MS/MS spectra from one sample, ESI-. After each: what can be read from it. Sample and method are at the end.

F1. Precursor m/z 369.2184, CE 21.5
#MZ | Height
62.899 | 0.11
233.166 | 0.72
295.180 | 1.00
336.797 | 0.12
Ion formula C22H29N2O3-; adduct and structure open. This scan alone may not settle the call. Elutes at 14.9 min.

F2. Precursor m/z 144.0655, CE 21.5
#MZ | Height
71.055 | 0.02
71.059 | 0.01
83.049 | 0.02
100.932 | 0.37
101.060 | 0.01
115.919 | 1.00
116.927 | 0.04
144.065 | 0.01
Reads as inorganic or metal-containing ion. (p = 0.80). Elutes at 14.9 min.

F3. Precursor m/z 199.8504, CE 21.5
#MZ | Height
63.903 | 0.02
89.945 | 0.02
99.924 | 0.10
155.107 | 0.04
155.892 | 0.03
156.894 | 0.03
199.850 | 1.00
Reads as inorganic or metal-containing ion. (p = 0.80). Elutes at 14.9 min.

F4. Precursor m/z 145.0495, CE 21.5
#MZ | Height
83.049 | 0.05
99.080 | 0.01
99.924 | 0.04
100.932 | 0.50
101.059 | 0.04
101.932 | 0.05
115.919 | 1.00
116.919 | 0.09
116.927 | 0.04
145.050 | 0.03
Reads as inorganic or metal-containing ion. (p = 0.80) The spectrum may be mixed. Elutes at 14.9 min.

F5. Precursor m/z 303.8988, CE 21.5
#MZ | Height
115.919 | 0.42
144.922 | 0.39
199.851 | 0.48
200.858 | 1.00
Reads as inorganic or metal-containing ion. (p = 0.80). Elutes at 14.9 min.

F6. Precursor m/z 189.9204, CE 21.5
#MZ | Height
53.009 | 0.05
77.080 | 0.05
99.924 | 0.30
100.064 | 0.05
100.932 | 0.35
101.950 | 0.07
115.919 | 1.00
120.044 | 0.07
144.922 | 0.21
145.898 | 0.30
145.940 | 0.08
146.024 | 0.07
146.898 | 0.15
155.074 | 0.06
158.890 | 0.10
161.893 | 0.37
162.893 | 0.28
Reads as inorganic or metal-containing ion. (p = 0.80). Elutes at 14.9 min.

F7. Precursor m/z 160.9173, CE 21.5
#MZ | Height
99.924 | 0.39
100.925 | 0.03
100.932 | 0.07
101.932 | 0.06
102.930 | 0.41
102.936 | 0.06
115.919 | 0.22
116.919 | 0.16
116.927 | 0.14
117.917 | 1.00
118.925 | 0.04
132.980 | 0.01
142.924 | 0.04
Reads as inorganic or metal-containing ion. (p = 0.80) The spectrum may be mixed. Elutes at 14.9 min.

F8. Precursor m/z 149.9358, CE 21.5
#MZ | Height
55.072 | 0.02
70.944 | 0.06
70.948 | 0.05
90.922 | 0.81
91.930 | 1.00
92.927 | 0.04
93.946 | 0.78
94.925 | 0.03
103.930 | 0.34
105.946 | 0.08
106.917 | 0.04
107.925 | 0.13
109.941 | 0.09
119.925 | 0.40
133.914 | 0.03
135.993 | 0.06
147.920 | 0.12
Reads as inorganic or metal-containing ion. (p = 0.80). Elutes at 14.9 min.

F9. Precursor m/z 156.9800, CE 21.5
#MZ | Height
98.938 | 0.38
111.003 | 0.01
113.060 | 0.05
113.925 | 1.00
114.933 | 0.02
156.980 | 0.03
Reads as inorganic or metal-containing ion. (p = 0.80). Elutes at 14.9 min.

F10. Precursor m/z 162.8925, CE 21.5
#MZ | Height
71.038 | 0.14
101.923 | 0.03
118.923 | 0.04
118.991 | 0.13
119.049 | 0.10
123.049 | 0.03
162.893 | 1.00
Reads as inorganic or metal-containing ion. This scan alone may not settle the call. (p = 0.78) The spectrum may be mixed. Elutes at 14.9 min.

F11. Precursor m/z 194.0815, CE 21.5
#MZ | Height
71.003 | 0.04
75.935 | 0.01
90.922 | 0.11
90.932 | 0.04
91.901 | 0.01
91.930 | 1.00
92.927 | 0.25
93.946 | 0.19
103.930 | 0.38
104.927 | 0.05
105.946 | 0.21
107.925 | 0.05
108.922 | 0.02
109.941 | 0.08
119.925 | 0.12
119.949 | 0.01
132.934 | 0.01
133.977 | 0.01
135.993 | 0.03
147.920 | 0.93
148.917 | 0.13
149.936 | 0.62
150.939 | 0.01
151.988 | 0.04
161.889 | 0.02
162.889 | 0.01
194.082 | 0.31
Reads as inorganic or metal-containing ion. (p = 0.80) The spectrum may be mixed. Elutes at 14.9 min.

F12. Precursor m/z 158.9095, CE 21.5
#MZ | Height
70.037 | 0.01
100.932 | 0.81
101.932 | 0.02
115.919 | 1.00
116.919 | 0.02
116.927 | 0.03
Reads as inorganic or metal-containing ion. (p = 0.80) The spectrum may be mixed. Elutes at 14.9 min.

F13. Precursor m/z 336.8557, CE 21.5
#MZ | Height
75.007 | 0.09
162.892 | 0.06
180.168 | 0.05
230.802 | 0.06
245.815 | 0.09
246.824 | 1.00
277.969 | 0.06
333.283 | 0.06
Reads as inorganic or metal-containing ion. (p = 0.80). Elutes at 14.9 min.

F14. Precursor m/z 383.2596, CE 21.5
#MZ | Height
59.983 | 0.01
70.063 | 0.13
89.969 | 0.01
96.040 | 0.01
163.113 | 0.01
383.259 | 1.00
Ion formula probably C25H35O3-. This scan alone may not settle the call. Elutes at 14.9 min.

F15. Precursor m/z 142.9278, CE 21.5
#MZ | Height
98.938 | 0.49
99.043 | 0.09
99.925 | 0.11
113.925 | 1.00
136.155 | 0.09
Reads as inorganic or metal-containing ion. (p = 0.80). Elutes at 14.9 min.

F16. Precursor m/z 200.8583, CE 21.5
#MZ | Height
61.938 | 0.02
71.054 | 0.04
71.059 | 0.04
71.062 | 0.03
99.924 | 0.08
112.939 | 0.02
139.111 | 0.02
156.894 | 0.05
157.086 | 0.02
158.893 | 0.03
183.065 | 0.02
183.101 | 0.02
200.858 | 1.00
Reads as inorganic or metal-containing ion. This scan alone may not settle the call. (p = 0.78) The spectrum may be mixed. Elutes at 14.9 min.

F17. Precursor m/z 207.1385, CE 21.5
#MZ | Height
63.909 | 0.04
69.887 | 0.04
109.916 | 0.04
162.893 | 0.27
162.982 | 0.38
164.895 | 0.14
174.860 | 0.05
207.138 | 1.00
Reads as inorganic or metal-containing ion. (p = 0.80) The spectrum may be mixed. Elutes at 14.9 min.

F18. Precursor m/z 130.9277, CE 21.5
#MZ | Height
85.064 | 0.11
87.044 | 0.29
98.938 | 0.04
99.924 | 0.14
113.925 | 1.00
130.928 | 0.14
Reads as inorganic or metal-containing ion. (p = 0.80) The spectrum may be mixed. Elutes at 14.9 min.

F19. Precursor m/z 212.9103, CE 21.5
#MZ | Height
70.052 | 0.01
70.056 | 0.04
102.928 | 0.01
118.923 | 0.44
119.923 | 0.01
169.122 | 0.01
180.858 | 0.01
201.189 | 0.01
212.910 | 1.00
Reads as inorganic or metal-containing ion. (p = 0.80). Elutes at 14.9 min.

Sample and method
Source: Solanum lycopersicum
Mass spectrometer: Thermo Q Exactive Plus Orbitrap
Study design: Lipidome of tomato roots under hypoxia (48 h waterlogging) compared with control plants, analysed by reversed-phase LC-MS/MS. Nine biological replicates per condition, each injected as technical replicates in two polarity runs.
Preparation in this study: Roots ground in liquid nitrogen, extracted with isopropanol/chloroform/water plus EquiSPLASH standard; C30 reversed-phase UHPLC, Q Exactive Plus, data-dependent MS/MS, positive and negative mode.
Strain: Moneymaker
Treatment: control (no waterlogging)
Extract: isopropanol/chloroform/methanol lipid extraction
Method: C30 reversed phase, negative mode
Material: roots
Dataset: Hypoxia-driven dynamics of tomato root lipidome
